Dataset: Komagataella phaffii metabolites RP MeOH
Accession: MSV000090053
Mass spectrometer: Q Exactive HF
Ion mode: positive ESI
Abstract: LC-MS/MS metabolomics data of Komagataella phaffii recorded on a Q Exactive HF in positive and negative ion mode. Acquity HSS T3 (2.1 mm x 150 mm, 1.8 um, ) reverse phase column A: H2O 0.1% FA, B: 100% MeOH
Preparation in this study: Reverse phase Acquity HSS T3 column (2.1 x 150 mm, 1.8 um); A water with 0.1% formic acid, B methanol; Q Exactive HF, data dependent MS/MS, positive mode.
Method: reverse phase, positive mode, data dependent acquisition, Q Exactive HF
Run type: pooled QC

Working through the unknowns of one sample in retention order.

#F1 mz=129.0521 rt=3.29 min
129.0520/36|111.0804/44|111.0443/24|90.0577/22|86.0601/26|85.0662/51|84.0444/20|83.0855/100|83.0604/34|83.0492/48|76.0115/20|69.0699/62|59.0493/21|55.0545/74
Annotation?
Tentative composition C4H10NaO3+.

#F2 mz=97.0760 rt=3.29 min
97.0760/100 C5H9N2+ precursor|83.8719/1|80.0131/1|79.0543/2|78.9969/1|70.0287/2|69.0699/1|69.0447/2 C3H5N2+ (loss of C2H4)|56.0497/6 C3H6N+ (loss of C2H3N)|55.9732/1|55.0544/1 C4H7+ (loss of CH2N2)|55.0181/1
Best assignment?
Tentative composition C5H9N2+. The call may need more than this one scan.

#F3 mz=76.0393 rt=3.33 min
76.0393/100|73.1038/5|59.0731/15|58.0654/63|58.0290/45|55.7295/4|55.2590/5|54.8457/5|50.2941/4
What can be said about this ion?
C2H6NO2+; most likely C2H5NO2 as [M+H]+. No structure assigned.

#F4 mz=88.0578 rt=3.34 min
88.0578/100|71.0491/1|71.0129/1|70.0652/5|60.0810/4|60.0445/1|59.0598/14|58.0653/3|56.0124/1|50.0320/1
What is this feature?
Not annotated.

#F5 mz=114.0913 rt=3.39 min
99.0441/7|98.0599/4 C5H8NO+ (loss of CH4)|88.0757/7 C4H10NO+ (loss of C2H2)|85.0284/3|84.0444/28 C4H6NO+ (loss of C2H6)|74.0600/8 C3H8NO+ (loss of C3H4)|72.0444/7 C3H6NO+ (loss of C3H6)|71.0856/3|71.0492/11 C4H7O+ (loss of C2H5N)|70.0652/100 C4H8N+ (loss of C2H4O)|66.0675/2|60.0447/5 C2H6NO+ (loss of C4H6)|57.0337/3|56.0497/11 C3H6N+ (loss of C3H6O)
Annotation?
C6H12NO+; most likely C6H11NO as [M+H]+. No structure assigned.

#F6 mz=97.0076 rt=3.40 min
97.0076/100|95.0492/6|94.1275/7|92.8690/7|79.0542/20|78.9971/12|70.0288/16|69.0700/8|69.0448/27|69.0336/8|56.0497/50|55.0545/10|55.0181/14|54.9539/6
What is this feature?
Mass differences fit H2O to 78.9971.

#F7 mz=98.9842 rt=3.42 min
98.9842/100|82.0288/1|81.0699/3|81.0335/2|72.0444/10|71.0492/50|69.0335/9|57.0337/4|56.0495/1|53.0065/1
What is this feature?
Not annotated.

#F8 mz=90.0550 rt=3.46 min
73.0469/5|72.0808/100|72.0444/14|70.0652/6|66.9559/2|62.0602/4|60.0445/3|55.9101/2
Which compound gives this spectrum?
The ion is C3H8NO2+.

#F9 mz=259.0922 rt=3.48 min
131.0533/91|130.0500/100 C5H8NO3+|85.0478/33|84.0445/51 C4H6NO+
Annotation?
[2M+H]+ of C5H7NO3; best candidate, uncertain: Pyroglutamic acid, O=C1CCC(C(=O)O)N1. This ion alone may not settle the call.

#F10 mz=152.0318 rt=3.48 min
135.0803/13|125.0961/13|125.0026/43|117.0546/14|107.0855/23|99.0441/31 C5H7O2+ (loss of NNaO)|97.0076/50|95.0492/11|93.0700/17|73.0285/13 C3H5O2+ (loss of C2H2NNaO)|71.0491/12 C4H7O+ (loss of CNNaO2)|71.0128/16 C3H3O2+ (loss of C2H4NNaO)|69.0336/100 C4H5O+ (loss of CH2NNaO2)|57.0337/45 C3H5O+ (loss of C2H2NNaO2)
Best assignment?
[M+Na]+ of C5H7NO3; best candidate, uncertain: Pyroglutamic acid, O=C1CCC(C(=O)O)N1. This ion alone may not settle the call.

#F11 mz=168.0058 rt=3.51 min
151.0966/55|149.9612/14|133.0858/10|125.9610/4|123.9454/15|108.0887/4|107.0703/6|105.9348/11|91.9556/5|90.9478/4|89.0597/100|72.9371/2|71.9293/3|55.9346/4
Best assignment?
The ion is C5H7KNO3+. This ion alone may not settle the call. Much of the strong signal is not assigned to this ion.

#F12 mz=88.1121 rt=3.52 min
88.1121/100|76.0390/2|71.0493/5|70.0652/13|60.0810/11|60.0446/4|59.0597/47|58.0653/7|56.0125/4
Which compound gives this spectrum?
C5H14N+; most likely C5H13N as [M+H]+. No structure assigned.

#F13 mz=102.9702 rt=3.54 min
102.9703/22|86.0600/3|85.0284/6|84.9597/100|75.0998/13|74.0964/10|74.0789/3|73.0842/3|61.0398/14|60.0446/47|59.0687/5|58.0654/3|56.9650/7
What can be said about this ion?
Likely calcium adduct ion: CaC2H2NNa+.

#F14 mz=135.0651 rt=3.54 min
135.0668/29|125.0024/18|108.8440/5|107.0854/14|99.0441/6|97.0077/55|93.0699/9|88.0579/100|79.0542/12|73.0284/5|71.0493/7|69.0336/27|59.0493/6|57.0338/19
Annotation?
C5H11O4+; most likely C5H10O4 as [M+H]+. No structure assigned. Much of the strong signal is not assigned to this ion.

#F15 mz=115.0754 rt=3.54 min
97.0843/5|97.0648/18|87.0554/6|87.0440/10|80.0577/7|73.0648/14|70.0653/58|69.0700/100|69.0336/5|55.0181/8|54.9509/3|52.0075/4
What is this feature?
Mass differences fit H2O to 97.0648, C2H2O to 73.0648, CH2O2 to 69.0700. Fragments with one fitting formula: 97.0648 C6H9O+, 87.0554 C3H7N2O+, 87.0440 C4H7O2+, 73.0648 C4H9O+, 70.0653 C4H8N+, 69.0700 C5H9+, 55.0181 C3H3O+. Possible markers: 70.0653 (proline immonium).

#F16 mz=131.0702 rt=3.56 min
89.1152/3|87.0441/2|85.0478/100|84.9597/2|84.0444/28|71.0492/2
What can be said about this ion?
C6H11O3+; most likely C6H10O3 as [M+H]+. No structure assigned. Much of the strong signal is not assigned to this ion.

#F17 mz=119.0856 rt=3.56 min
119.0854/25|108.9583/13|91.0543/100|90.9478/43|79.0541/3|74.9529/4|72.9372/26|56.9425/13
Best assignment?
Mass differences fit C2H4 to 91.0543. Fragments with one fitting formula: 91.0543 C7H7+. Possible markers: 91.0543 (benzyl or tropylium).

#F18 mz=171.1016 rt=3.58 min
171.1013/11 C9H15O3+ precursor|153.0910/31 C9H13O2+ (loss of H2O)|135.0802/10 C9H11O+ (loss of 2 H2O)|125.0960/30 C8H13O+ (loss of CH2O2)|111.0804/15 C7H11O+ (loss of C2H4O2)|107.0856/25 C8H11+ (loss of CH2O2 + H2O)|97.0647/10 C6H9O+ (loss of C3H6O2)|93.0698/21 C7H9+ (loss of C2H6O3)|89.0709/100|83.0855/30 C6H11+ (loss of C3H4O3)|72.0444/81|69.0700/12 C5H9+|57.0701/11 C4H9+|55.0544/10 C4H7+
What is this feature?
C9H15O3+; most likely C9H14O3 as [M+H]+. No structure assigned.

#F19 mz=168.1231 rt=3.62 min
151.0965/55 C6H15O4+ (loss of NH3)|149.9610/19|133.0858/10 C6H13O3+ (loss of H2O + NH3)|125.9610/6|123.9454/20|107.9501/2|107.0701/4 C4H11O3+ (loss of C2H7NO)|105.9348/14|91.9555/6|90.9475/4|89.0597/100 C4H9O2+ (loss of C2H9NO2)|71.9293/3|55.9346/6
Best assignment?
[M+NH4]+ of C6H14O4; a weak lead is Triethylene glycol, OCCOCCOCCO or something close to it.
Structure candidates for C6H14O4 [M+NH4]+, most likely first: Triethylene glycol, OCCOCCOCCO: 0.32 | something else: 0.68

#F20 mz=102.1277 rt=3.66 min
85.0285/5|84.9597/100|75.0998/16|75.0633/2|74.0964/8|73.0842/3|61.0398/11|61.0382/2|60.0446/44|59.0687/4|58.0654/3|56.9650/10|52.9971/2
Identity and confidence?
Tentative composition C6H16N+. Much of the strong signal is not assigned to this ion.

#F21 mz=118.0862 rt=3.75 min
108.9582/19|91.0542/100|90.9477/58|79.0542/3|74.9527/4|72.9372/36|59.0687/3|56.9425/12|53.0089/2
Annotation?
Tentative composition C5H12NO2+. Much of the strong signal is not assigned to this ion.

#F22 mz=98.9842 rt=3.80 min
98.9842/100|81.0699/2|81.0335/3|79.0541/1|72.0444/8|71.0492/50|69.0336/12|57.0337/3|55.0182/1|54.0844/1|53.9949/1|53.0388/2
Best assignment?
Not annotated.

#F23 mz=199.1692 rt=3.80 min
199.1701/9 C12H23O2+ precursor|163.1482/14 C12H19+ (loss of 2 H2O)|121.1012/15 C9H13+ (loss of C3H10O2)|111.1168/75 C8H15+ (loss of C4H8O2)|107.0856/12 C8H11+ (loss of C4H12O2)|100.0756/15|95.0855/10 C7H11+|93.0699/11 C7H9+|83.0855/14 C6H11+|81.0699/14 C6H9+|74.0965/58|71.0492/12 C4H7O+|69.0700/100 C5H9+|55.0545/12 C4H7+
Annotation?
C12H23O2+; most likely C12H22O2 as [M+H]+. No structure assigned.

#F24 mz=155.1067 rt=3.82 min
155.1066/39 C9H15O2+ precursor|137.0964/34 C9H13O+ (loss of H2O)|136.9533/55|118.9425/27|109.1012/100 C8H13+ (loss of CH2O2)|109.0648/37 C7H9O+ (loss of C2H6O)|108.9584/30|95.0856/62 C7H11+ (loss of C2H4O2)|95.0492/19 C6H7O+ (loss of C3H8O)|93.0699/59 C7H9+ (loss of C2H6O2)|90.9477/75|81.0699/37 C6H9+ (loss of C3H6O2)|71.0492/29 C4H7O+ (loss of C5H8O)|67.0544/68 C5H7+ (loss of C4H8O2)
What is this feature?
C9H15O2+; most likely C9H14O2 as [M+H]+. No structure assigned.

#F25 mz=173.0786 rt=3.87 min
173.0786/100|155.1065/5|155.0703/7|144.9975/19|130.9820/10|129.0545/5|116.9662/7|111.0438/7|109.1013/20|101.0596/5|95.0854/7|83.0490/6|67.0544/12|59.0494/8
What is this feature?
Tentative composition C6H14NaO4+.

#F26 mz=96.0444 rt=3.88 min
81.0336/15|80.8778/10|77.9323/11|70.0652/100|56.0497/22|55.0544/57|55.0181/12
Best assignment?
The ion is C5H6NO+. Much of the strong signal is not assigned to this ion.

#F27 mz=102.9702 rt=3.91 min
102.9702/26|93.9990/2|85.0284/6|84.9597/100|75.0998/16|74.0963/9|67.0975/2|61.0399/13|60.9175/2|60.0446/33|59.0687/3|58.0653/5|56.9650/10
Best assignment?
Mass differences fit H2O to 84.9597, CH2O2 to 56.9650.

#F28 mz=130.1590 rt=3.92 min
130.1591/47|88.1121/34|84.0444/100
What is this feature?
The ion is C8H20N+. Much of the strong signal is not assigned to this ion.

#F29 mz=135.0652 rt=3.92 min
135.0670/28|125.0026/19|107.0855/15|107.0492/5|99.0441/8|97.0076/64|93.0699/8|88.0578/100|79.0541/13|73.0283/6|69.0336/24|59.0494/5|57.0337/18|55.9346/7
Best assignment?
C5H11O4+; most likely C5H10O4 as [M+H]+. No structure assigned. Much of the strong signal is not assigned to this ion.
